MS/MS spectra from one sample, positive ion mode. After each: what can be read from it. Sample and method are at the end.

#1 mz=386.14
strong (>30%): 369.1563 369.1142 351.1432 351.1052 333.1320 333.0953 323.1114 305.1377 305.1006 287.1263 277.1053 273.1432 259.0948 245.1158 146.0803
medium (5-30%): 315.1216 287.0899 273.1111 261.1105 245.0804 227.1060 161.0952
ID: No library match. No confident formula. By mass alone: 146.0803 C6H12NO3+. Observed at 214 s.

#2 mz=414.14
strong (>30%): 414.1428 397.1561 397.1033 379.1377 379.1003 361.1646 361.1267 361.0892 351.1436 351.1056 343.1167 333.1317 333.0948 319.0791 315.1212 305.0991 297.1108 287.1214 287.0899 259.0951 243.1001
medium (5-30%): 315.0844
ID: Reads as metal adduct ion. Observed at 214 s.

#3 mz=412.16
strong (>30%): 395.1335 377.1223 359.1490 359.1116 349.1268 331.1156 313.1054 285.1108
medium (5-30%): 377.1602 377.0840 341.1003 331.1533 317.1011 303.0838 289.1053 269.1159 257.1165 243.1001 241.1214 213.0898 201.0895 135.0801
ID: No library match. No confident formula. By mass alone: 135.0801 C9H11O+. Observed at 215 s.

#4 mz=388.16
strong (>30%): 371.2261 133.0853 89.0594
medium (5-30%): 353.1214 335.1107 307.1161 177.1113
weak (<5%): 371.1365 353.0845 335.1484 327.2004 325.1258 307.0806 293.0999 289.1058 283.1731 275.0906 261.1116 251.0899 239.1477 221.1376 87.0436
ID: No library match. No confident formula. By mass alone: 133.0853 C6H13O3+, 89.0594 C4H9O2+. Commonly read as 133.0853 (polyethylene glycol unit), 89.0594 (polyethylene glycol unit), though other structures fit. Observed at 215 s.

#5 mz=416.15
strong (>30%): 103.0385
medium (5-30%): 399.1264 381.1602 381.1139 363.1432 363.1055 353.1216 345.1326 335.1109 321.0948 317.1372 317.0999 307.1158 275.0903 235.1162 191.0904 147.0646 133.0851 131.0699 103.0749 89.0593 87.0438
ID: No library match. No confident formula. By mass alone: 147.0646 C6H11O4+, 133.0851 C6H13O3+, 131.0699 C6H11O3+, 103.0749 C5H11O2+, 103.0385 C4H7O3+, 89.0593 C4H9O2+, 87.0438 C4H7O2+. Observed at 219 s.

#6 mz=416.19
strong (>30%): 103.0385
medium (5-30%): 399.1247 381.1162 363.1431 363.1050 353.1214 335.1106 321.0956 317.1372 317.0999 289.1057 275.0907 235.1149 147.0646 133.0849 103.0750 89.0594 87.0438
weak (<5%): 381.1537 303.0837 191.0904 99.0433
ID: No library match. No confident formula. By mass alone: 147.0646 C6H11O4+, 133.0849 C6H13O3+, 103.0750 C5H11O2+, 103.0385 C4H7O3+, 89.0594 C4H9O2+, 87.0438 C4H7O2+. Observed at 220 s.

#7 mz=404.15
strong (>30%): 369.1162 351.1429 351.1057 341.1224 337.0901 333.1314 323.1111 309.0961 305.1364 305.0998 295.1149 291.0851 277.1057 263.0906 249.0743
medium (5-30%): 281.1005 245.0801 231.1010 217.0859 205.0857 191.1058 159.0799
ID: Reads as metal adduct ion. Observed at 221 s.

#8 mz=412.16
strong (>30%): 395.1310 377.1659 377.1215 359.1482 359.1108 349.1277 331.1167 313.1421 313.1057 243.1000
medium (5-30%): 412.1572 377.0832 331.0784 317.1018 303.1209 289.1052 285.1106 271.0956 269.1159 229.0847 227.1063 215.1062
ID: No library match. No confident formula. Observed at 221 s.

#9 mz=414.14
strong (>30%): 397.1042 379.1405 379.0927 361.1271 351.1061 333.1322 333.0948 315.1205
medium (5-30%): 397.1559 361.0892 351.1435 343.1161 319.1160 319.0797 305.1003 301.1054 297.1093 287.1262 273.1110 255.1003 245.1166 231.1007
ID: Reads as metal adduct ion. Observed at 222 s.

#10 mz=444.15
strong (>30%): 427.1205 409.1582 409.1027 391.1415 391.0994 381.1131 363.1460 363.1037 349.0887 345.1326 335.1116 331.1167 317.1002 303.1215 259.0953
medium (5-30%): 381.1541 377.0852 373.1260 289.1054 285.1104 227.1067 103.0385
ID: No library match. No confident formula. By mass alone: 103.0385 C4H7O3+. Observed at 223 s.

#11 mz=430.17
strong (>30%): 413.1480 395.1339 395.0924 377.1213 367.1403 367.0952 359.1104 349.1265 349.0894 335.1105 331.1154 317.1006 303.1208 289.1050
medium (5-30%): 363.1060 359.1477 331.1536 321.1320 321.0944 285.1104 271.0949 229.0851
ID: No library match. No confident formula. Observed at 223 s.

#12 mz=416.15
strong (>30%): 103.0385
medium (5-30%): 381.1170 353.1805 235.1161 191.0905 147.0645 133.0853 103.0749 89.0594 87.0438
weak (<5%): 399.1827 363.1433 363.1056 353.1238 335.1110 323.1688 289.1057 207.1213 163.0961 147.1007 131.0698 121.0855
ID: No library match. No confident formula. By mass alone: 147.0645 C6H11O4+, 133.0853 C6H13O3+, 103.0749 C5H11O2+, 103.0385 C4H7O3+, 89.0594 C4H9O2+, 87.0438 C4H7O2+. Observed at 225 s.

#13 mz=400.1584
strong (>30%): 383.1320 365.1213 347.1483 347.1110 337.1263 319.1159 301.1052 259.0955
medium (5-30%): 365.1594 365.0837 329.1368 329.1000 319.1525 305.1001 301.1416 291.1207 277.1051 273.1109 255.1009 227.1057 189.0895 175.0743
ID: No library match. No confident formula. Observed at 225 s.

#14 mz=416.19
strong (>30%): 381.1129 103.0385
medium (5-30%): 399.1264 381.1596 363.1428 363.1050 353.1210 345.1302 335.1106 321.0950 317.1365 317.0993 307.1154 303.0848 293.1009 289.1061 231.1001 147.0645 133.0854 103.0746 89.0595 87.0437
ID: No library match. No confident formula. By mass alone: 147.0645 C6H11O4+, 133.0854 C6H13O3+, 103.0746 C5H11O2+, 103.0385 C4H7O3+, 89.0595 C4H9O2+, 87.0437 C4H7O2+. Observed at 226 s.

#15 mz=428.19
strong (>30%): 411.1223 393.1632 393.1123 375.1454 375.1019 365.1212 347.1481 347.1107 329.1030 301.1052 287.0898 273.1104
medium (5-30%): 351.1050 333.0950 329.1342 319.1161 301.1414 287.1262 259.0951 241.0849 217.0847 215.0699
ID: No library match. No confident formula. Observed at 227 s.

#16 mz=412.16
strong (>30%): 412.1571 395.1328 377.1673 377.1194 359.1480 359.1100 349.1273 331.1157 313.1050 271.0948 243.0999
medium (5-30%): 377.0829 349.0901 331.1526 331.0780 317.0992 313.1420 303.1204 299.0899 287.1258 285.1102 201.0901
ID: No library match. No confident formula. Observed at 227 s.

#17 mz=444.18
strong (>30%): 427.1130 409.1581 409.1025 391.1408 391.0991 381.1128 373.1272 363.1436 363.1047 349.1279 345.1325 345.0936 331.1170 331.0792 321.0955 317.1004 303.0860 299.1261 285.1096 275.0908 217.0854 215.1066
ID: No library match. No confident formula. Observed at 228 s.

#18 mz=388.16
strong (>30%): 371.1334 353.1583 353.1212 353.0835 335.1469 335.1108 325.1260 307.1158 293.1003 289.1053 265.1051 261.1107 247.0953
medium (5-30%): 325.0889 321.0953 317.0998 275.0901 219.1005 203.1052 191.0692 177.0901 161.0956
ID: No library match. No confident formula. Observed at 229 s.

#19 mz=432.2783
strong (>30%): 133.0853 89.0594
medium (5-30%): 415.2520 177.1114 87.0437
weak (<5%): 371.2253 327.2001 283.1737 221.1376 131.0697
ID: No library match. No confident formula. By mass alone: 133.0853 C6H13O3+, 89.0594 C4H9O2+, 87.0437 C4H7O2+. Commonly read as 133.0853 (polyethylene glycol unit), 89.0594 (polyethylene glycol unit), though other structures fit. Observed at 230 s.

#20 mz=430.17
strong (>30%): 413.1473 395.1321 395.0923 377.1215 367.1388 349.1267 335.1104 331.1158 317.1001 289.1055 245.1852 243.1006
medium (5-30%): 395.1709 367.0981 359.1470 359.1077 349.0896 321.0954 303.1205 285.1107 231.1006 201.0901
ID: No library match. No confident formula. Observed at 231 s.

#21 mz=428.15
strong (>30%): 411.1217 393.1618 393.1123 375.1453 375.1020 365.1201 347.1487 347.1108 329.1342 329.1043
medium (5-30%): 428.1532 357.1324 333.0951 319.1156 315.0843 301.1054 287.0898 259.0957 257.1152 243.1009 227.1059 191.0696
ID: Reads as metal adduct ion. Observed at 231 s.

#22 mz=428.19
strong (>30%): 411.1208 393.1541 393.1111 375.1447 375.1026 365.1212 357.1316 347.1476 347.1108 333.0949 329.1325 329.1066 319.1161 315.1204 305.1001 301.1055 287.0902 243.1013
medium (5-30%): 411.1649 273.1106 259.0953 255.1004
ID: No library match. No confident formula. Observed at 233 s.

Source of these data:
Source given for the study: environmental samples
MS platform: Q Exactive
Sample metadata: setting: Amazon rain-forest soil; extract: solid phase extraction (PPL), methanol; material: soil dissolved organic matter; method: C18 reverse phase, positive mode, Q Exactive
Dataset: Soil DOM
